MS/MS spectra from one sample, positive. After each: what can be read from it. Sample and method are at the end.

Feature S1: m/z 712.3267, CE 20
70.065   46 [C4H8N+] | 101.071   24 [C4H9N2O+] | 116.071   45 [C5H10NO2+] | 173.056   10 [C6H9N2O4+] | 178.227   10 | 190.083   15 [C6H12N3O4+] |
286.140   100 [C12H20N3O5+] | 301.115   27 [C11H17N4O6+] | 335.068   14 | 383.193   53
C29H46N9O12+; most likely C29H45N9O12 as [M+H]+. No structure assigned.

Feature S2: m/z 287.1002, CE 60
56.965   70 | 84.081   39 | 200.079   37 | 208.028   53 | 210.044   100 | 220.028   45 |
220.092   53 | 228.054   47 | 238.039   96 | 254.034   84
Fragments with one fitting formula: 84.081 C5H10N+.

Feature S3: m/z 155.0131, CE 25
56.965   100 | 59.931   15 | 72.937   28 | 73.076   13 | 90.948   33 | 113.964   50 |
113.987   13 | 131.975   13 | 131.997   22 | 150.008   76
Likely calcium adduct ion: CaC4H7N2O2+.

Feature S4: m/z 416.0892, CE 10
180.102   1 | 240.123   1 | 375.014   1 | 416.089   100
Composition C17H19N3NaO6S+; not identified further. This ion alone may not settle the call.

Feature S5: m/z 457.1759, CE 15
155.117   3 | 171.077   4 [C7H11N2O3+] | 205.064   12 | 257.059   3 | 281.100   7 | 292.096   100 |
318.145   4 [C16H20N3O4+] | 368.127   5 [C16H22N3O5S+] | 370.146   3 | 457.176   70 [precursor]
C19H29N4O7S+; most likely C19H28N4O7S as [M+H]+. No structure assigned. This scan alone may not settle the call.

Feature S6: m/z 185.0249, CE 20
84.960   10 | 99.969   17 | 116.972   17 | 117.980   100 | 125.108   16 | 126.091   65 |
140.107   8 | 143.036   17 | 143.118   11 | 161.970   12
No confident match or formula.

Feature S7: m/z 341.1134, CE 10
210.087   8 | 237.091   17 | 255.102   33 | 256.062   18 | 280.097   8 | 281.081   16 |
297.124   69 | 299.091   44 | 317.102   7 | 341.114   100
Losses from the precursor: CO2 to 297.124. Tentative formulas, best first: C18H17N2O5+ (score 0.67, explains 57%). The first would be C18H16N2O5 as [M+H]+. Under C18H17N2O5+: assigned ions: 299.091 C17H15O5+, 297.124 C17H17N2O3+, 281.081 C17H13O4+, 280.097 C17H14NO3+, 256.062 C14H10NO4+, 255.102 C16H15O3+, 237.091 C16H13O2+.

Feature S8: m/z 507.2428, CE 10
152.825   2 | 178.225   6 | 231.823   2 | 265.116   100 [C11H18N2NaO4+] | 266.724   2 | 331.129   3 |
423.833   2 | 427.118   6 | 447.190   2 | 480.335   2
Ion formula probably C22H36N4NaO8+. This scan alone may not settle the call.

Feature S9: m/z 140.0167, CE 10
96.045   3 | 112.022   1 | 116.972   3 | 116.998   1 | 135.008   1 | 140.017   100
Composition C6H6NOS+; not identified further. May be an in-source fragment.

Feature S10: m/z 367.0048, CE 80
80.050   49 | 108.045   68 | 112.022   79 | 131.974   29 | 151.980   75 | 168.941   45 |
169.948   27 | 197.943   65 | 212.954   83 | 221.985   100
Reads as inorganic or metal-containing ion.

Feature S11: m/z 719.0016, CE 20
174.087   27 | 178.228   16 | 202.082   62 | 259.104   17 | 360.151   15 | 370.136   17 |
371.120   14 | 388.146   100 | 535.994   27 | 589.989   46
Fragments with one fitting formula: 174.087 C6H12N3O3+.

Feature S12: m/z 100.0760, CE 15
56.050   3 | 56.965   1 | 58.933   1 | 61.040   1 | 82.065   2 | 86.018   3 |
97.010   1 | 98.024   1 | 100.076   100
Losses from the precursor: H2O to 82.065. Fragments with one fitting formula: 82.065 C5H8N+, 56.050 C3H6N+.

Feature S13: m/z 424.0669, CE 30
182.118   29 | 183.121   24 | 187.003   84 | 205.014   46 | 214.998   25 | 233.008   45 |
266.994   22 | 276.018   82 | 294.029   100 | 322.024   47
No confident match or formula.

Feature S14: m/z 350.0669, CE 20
146.060   1 | 270.110   100 [C12H12N7O+] | 309.022   1 | 327.033   2 | 350.067   34 [precursor]
C12H12N7O4S+; most likely C12H11N7O4S as [M+H]+. No structure assigned. Class: Organic sulfuric acids and derivatives.
Ranked candidates for C12H11N7O4S [M+H]+: Hydroxytriamterene sulfate, Nc1nc(N)c2nc(-c3ccc(OS(=O)(=O)O)cc3)c(N)nc2n1: 0.37; none of these: 0.63

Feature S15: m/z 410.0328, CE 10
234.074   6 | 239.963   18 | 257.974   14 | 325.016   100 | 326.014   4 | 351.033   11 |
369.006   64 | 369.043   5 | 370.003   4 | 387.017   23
Tentative formulas, best first: C12H16N3O9S2+ (score 0.74, explains 77%). The first would be C12H15N3O9S2 as [M+H]+. Under C12H16N3O9S2+: fragment formulas: 369.006 C10H13N2O9S2+, 351.033 C11H15N2O7S2+, 325.016 C9H13N2O7S2+, 257.974 C5H8NO7S2+, 239.963 C5H6NO6S2+.

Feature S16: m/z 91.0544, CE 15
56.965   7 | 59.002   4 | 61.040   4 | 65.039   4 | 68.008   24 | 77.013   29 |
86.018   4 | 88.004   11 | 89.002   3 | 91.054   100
Composition C7H7+; not identified further. This scan alone may not settle the call.

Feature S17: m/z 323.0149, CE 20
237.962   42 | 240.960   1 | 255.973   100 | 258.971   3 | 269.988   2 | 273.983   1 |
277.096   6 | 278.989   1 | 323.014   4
Reads as inorganic or metal-containing ion.

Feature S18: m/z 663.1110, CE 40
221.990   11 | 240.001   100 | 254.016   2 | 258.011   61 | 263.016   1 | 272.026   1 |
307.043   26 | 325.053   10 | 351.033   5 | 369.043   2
Tentative formulas, best first: C32H27N2O10S2+ (score 0.12, explains 100%).

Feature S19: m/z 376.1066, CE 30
60.081   11 [C3H10N+] | 68.050   2 | 85.029   69 [C4H5O2+] | 107.049   4 [C7H7O+] | 135.044   3 | 144.102   5 [C7H14NO2+] |
237.076   15 [C12H13O5+] | 296.150   100 [C15H22NO5+] | 332.025   3 | 376.107   10 [precursor]
Ion formula probably C15H22NO8S+.
Ranked candidates for C15H21NO8S [M+H]+: C[N+](C)(C)CC(CC(=O)[O-])OC(=O)Cc1cccc(OS(=O)(=O)O)c1 (in silico): 0.07; C[N+](C)(C)CC(CC(=O)[O-])OC(=O)Cc1ccc(OS(=O)(=O)O)cc1 (in silico): 0.04; none of these: 0.89

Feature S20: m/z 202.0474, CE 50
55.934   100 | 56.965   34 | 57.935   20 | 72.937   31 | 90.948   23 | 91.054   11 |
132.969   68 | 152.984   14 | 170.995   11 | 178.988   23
Fragments with one fitting formula: 91.054 C7H7+.

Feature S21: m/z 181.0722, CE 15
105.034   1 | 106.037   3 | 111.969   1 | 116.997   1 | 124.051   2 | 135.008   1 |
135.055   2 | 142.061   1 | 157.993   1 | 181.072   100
C7H9N4O2+; most likely C7H8N4O2 as [M+H]+. No structure assigned.

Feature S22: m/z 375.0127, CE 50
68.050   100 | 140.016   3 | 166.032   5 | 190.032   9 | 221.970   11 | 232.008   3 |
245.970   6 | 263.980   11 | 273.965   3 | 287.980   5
Fragments with one fitting formula: 68.050 C4H6N+. Tentative formulas, best first: C12H16BrN4O3S+ (score 0.20, explains 100%).

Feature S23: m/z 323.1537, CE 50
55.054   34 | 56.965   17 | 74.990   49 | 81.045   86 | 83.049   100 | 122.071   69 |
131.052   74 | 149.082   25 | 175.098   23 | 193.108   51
Fragments with one fitting formula: 122.071 C6H8N3+, 83.049 C5H7O+, 81.045 C4H5N2+, 55.054 C4H7+. Tentative formulas, best first: C15H23N4O2S+ (score 0.25, explains 73%).

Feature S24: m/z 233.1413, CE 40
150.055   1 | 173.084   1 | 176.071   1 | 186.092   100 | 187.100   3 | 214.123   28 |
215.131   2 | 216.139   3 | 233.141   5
Likely calcium adduct ion: CaC8H23N3O2+.

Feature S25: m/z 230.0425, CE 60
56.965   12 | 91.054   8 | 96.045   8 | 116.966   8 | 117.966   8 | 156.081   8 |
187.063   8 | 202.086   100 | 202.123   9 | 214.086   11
Fragments with one fitting formula: 96.045 C5H6NO+, 91.054 C7H7+.

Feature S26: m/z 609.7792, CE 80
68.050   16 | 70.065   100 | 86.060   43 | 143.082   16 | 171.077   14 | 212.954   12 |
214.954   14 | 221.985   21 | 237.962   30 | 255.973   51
Fragments with one fitting formula: 171.077 C7H11N2O3+, 143.082 C6H11N2O2+, 86.060 C4H8NO+, 70.065 C4H8N+, 68.050 C4H6N+.

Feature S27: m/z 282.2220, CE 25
89.060   1 | 134.097   1 [C9H12N+] | 211.136   1 [C15H17N+•] | 258.971   1 | 282.222   100 [precursor]
C20H28N+; most likely C20H27N as [M+H]+. No structure assigned.

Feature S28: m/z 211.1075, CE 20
70.065   9 [C4H8N+] | 134.097   20 [C9H12N+] | 147.092   8 [C9H11N2+] | 148.112   7 | 150.936   7 | 155.086   7 |
175.087   7 [C10H11N2O+] | 193.097   11 [C10H13N2O2+] | 200.919   7 | 211.108   100 [precursor]
Composition C10H15N2O3+; not identified further. This scan alone may not settle the call.
Ranked candidates for C10H14N2O3 [M+H]+: Pelopurin A, O=C1C2CCCN2C(=O)C2(O)CCCN12: 0.16; Cyclic-Pro-hyp, O=C1C2CC(O)CN2C(=O)C2CCCN12: 0.11; none of these: 0.73

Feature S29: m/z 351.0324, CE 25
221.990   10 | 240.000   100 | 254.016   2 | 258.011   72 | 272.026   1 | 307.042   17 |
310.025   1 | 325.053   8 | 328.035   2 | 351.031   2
Losses from the precursor: CO2 to 307.042, C5H7NO3 to 221.990.

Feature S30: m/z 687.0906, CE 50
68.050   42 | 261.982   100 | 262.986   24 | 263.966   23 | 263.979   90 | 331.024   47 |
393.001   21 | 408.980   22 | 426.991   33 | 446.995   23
Fragments with one fitting formula: 68.050 C4H6N+.

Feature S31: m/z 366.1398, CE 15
137.060   42 [C8H9O2+] | 155.070   100 [C8H11O3+] | 173.081   90 [C8H13O4+] | 262.040   6 | 306.039   19 | 306.063   11 |
307.115   9 | 324.074   12 | 325.011   10 | 350.658   15
C14H24NO10+; most likely C14H20O10 as [M+NH4]+. No structure assigned.

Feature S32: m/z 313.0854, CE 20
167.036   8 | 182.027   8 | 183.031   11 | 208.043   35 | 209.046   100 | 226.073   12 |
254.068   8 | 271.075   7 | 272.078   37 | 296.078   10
Composition C13H17N2O5S+; not identified further.

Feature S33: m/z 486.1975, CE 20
251.092   4 [C13H15O5+] | 310.165   100 [C16H24NO5+] | 486.198   77 [precursor]
C22H32NO11+; most likely C22H31NO11 as [M+H]+. No structure assigned. This scan alone may not settle the call.
Ranked candidates for C22H31NO11 [M+H]+: C[N+](C)(C)CC(CC(=O)[O-])OC(=O)CCc1cccc(OC2OC(C(=O)O)C(O)C(O)C2O)c1 (in silico): 0.14; C[N+](C)(C)CC(CC(=O)[O-])OC(=O)CCc1ccccc1OC1OC(C(=O)O)C(O)C(O)C1O (in silico): 0.04; none of these: 0.82

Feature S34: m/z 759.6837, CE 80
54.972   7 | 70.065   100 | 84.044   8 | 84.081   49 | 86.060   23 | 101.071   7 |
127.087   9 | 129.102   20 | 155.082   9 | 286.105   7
Fragments with one fitting formula: 155.082 C7H11N2O2+, 129.102 C6H13N2O+, 127.087 C6H11N2O+, 101.071 C4H9N2O+, 86.060 C4H8NO+, 84.081 C5H10N+, 84.044 C4H6NO+, 70.065 C4H8N+. Tentative formulas, best first: C44H91N2O7+ (score 0.25, explains 61%).

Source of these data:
Study organism: Homo sapiens
Data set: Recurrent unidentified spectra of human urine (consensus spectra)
